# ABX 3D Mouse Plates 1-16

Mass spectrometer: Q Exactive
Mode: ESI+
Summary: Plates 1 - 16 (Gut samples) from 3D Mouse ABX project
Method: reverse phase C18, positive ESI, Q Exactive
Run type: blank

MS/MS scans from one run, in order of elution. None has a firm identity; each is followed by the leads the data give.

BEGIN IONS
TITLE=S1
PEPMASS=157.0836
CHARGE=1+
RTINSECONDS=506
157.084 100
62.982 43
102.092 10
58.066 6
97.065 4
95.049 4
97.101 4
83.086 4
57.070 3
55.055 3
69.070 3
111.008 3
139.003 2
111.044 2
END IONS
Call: Small ions: 57.070 C4H9+.

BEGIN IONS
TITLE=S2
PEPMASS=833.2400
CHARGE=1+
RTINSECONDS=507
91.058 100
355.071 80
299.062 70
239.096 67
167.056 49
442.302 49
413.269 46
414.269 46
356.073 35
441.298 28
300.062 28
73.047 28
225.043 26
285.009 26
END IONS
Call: Reads as siloxane background ion.

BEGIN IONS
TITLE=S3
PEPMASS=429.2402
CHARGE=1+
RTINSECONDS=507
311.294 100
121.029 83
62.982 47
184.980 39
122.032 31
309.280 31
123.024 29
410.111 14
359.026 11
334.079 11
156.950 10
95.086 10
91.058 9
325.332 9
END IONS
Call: Small ions: 95.086 C7H11+.

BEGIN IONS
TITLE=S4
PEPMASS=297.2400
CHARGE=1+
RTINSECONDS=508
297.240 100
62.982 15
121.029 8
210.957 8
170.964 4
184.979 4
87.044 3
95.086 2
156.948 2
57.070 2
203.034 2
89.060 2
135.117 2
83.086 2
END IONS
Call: Small ions: 95.086 C7H11+, 89.060 C4H9O2+, 87.044 C4H7O2+, 83.086 C6H11+, 57.070 C4H9+.

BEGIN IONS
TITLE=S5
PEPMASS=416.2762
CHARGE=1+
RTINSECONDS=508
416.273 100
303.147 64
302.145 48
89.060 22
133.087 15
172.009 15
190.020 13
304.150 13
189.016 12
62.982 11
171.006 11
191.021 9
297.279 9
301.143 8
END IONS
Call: Small ions: 133.087 C6H13O3+, 89.060 C4H9O2+. Possible markers: 133.087 (polyethylene glycol unit), 89.060 (polyethylene glycol unit).

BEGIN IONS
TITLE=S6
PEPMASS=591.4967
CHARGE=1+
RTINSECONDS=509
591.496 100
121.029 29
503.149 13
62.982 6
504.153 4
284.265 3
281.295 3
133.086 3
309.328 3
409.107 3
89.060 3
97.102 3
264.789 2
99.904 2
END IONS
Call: Small ions: 97.102 C7H13+, 89.060 C4H9O2+.

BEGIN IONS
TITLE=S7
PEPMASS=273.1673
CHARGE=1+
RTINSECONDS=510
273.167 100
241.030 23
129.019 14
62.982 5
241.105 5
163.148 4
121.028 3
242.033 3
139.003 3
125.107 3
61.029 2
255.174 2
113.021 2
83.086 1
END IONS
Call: Small ions: 163.148 C12H19+, 125.107 C7H13N2+, 83.086 C6H11+, 61.029 C2H5O2+.

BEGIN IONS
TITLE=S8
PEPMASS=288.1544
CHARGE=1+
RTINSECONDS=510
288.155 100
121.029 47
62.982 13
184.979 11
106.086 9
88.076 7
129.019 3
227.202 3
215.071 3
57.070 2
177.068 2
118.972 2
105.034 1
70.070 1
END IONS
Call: Small ions: 106.086 C4H12NO2+, 88.076 C4H10NO+.

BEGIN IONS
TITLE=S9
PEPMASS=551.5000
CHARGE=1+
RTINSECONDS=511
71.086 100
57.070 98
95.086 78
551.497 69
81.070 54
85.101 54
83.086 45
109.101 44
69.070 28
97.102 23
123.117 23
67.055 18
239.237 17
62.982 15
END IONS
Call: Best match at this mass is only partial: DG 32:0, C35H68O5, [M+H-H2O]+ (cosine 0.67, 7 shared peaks). Tentative formulas, best first: C35H67O4+ (86% of fragment height). Small ions: 123.117 C9H15+, 109.101 C8H13+, 97.102 C7H13+, 95.086 C7H11+, 85.101 C6H13+, 83.086 C6H11+, 81.070 C6H9+, 71.086 C5H11+, 69.070 C5H9+, 67.055 C5H7+, 57.070 C4H9+.

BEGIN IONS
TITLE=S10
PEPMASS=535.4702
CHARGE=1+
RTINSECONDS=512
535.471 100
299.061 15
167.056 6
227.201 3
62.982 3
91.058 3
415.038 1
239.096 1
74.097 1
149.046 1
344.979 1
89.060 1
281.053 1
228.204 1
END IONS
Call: Reads as siloxane background ion.

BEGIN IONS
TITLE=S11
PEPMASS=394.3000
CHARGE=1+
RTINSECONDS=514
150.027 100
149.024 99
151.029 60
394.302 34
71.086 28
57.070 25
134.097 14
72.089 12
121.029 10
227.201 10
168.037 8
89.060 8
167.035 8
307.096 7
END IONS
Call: Small ions: 134.097 C9H12N+, 89.060 C4H9O2+, 71.086 C5H11+, 57.070 C4H9+.

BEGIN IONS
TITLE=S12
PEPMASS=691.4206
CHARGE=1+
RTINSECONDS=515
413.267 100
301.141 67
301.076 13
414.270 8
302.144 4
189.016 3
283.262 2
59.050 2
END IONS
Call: C40H60NaO8+; most likely C40H60O8 as [M+Na]+. No structure assigned.
Peaks: 301.141: C16H22NaO4+

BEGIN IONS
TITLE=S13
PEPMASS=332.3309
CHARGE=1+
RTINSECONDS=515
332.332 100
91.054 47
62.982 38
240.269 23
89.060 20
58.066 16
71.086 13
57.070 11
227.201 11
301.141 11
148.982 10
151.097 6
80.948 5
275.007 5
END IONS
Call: [M]+ of C23H42N; a weak lead is Benzyl-dimethyl-tetradecylammonium, CCCCCCCCCCCCCC[N+](C)(C)Cc1ccccc1 or something close to it. The call may need more than this one scan.
Possible structures for C23H42N [M]+ (probability): Benzyl-dimethyl-tetradecylammonium, CCCCCCCCCCCCCC[N+](C)(C)Cc1ccccc1 61%; something else 39%
Peaks: 57.070: C4H9+; 58.066: C3H8N+; 71.086: C5H11+; 91.054: C7H7+; 240.269: C16H34N+ (C7H8 lost); 332.332: C23H42N+ precursor

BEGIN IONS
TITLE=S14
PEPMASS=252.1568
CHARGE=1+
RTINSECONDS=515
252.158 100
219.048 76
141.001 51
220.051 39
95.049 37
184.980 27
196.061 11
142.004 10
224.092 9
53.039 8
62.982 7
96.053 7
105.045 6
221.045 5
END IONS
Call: Small ions: 53.039 C4H5+.

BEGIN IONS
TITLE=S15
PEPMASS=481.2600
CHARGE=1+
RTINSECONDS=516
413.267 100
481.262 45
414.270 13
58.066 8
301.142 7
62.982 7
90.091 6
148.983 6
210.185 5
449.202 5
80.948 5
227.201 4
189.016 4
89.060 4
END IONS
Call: Small ions: 90.091 C4H12NO+, 58.066 C3H8N+.

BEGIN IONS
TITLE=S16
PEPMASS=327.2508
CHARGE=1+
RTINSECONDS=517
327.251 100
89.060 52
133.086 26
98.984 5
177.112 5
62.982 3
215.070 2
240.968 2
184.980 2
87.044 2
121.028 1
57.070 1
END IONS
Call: Ion formula probably C17H36NaO4+.

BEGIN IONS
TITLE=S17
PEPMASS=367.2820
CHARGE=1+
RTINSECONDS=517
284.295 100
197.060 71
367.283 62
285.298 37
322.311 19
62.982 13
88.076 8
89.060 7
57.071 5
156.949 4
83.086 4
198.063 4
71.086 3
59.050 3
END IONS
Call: Small ions: 89.060 C4H9O2+, 88.076 C4H10NO+.

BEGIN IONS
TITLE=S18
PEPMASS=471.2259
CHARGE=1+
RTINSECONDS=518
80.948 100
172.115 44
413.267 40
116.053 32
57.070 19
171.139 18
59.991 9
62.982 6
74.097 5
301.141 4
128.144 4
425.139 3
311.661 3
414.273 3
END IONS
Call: Small ions: 171.139 C10H19O2+, 57.070 C4H9+.

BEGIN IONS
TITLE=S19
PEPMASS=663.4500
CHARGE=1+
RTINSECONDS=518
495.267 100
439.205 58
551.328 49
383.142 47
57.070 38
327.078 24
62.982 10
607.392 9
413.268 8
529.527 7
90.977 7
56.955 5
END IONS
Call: Likely Tris(2,4-di-tert-butylphenyl)phosphate, CC(C)(C)c1ccc(OP(=O)(Oc2ccc(C(C)(C)C)cc2C(C)(C)C)Oc2ccc(C(C)(C)C)cc2C(C)(C)C)c(C(C)(C)C)c1 or a close isomer (C42H63O4P, [M+H]+). Likely class: Organic phosphoric acids and derivatives.
Possible structures for C42H63O4P [M+H]+ (probability): Tris(2,4-di-tert-butylphenyl)phosphate, CC(C)(C)c1ccc(OP(=O)(Oc2ccc(C(C)(C)C)cc2C(C)(C)C)Oc2ccc(C(C)(C)C)cc2C(C)(C)C)c(C(C)(C)C)c1 30%; tris(3,5-ditert-butylphenyl) phosphate, CC(C)(C)c1cc(OP(=O)(Oc2cc(C(C)(C)C)cc(C(C)(C)C)c2)Oc2cc(C(C)(C)C)cc(C(C)(C)C)c2)cc(C(C)(C)C)c1 5%; tris[2-(2,4,4-trimethylpentan-2-yl)phenyl] phosphate, CC(C)(C)CC(C)(C)c1ccccc1OP(=O)(Oc1ccccc1C(C)(C)CC(C)(C)C)Oc1ccccc1C(C)(C)CC(C)(C)C 5%; something else 60%
Peaks: 57.070: C4H9+; 327.078: C18H16O4P+; 383.142: C22H24O4P+; 439.205: C26H32O4P+; 495.267: C30H40O4P+; 551.328: C34H48O4P+; 607.392: C38H56O4P+ (C4H8 lost)

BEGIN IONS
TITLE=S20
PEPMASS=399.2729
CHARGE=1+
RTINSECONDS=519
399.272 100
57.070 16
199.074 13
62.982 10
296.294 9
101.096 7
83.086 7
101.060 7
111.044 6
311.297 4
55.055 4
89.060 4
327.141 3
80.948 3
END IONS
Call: Small ions: 89.060 C4H9O2+, 83.086 C6H11+, 57.070 C4H9+, 55.055 C4H7+. Possible markers: 89.060 (polyethylene glycol unit).

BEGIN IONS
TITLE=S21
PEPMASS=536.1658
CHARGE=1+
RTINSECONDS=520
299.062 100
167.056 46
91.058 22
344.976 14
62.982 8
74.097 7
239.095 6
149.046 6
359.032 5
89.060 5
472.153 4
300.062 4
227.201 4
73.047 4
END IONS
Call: Reads as siloxane background ion.

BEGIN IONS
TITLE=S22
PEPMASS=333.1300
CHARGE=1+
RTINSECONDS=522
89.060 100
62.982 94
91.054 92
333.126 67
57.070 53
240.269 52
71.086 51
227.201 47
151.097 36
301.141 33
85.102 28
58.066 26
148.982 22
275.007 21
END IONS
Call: Small ions: 91.054 C7H7+, 89.060 C4H9O2+, 85.102 C6H13+, 71.086 C5H11+, 58.066 C3H8N+, 57.070 C4H9+. Possible markers: 91.054 (benzyl or tropylium), 89.060 (polyethylene glycol unit).

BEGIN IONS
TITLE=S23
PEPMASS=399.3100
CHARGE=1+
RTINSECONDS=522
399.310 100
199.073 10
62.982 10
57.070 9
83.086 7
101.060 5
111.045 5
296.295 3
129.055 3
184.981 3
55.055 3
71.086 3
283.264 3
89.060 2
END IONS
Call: Small ions: 111.045 C6H7O2+, 89.060 C4H9O2+, 83.086 C6H11+, 71.086 C5H11+, 57.070 C4H9+, 55.055 C4H7+. Possible markers: 89.060 (polyethylene glycol unit).

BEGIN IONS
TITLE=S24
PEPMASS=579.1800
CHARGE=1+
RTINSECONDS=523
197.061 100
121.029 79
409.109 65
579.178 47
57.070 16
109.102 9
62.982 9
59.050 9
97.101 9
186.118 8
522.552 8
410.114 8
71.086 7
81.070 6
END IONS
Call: Ion formula probably C38H27O6+.
Peaks: 57.070: C4H9+; 59.050: C3H7O+; 81.070: C6H9+; 197.061: C13H9O2+; 409.109: C26H17O5+; 579.178: C38H27O6+ precursor

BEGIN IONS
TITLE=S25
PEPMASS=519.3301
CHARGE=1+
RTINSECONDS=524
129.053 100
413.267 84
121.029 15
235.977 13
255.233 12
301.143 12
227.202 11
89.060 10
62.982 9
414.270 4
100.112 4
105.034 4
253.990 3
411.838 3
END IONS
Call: Ion formula probably C28H48NaO7+.
Peaks: 129.053: C4H10NaO3+; 227.202: C14H27O2+; 255.233: C16H31O2+; 301.143: C16H22NaO4+

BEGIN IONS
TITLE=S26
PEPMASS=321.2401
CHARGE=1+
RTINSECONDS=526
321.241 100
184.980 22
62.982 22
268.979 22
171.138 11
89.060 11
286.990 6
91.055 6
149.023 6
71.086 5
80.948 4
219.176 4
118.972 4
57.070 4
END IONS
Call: Ion formula probably C20H33O3+. The call may need more than this one scan.

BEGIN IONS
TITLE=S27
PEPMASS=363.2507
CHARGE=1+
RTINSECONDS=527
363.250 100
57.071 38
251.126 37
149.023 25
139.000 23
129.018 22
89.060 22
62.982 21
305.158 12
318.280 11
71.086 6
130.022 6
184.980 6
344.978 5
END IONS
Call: Tentative formulas, best first: C20H36NaO4+ (58% of fragment height). Small ions: 89.060 C4H9O2+, 71.086 C5H11+, 57.071 C4H9+. Possible markers: 89.060 (polyethylene glycol unit).

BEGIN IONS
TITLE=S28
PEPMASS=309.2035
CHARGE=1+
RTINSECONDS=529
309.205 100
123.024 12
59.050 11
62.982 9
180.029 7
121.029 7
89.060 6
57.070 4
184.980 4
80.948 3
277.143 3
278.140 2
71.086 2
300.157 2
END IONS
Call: Ion formula probably C16H30NaO4+. The call may need more than this one scan.

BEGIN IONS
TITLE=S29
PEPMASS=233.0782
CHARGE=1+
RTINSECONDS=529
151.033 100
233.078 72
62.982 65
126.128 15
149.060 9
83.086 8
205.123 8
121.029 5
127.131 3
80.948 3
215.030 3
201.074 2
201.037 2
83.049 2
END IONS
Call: Small ions: 83.086 C6H11+.
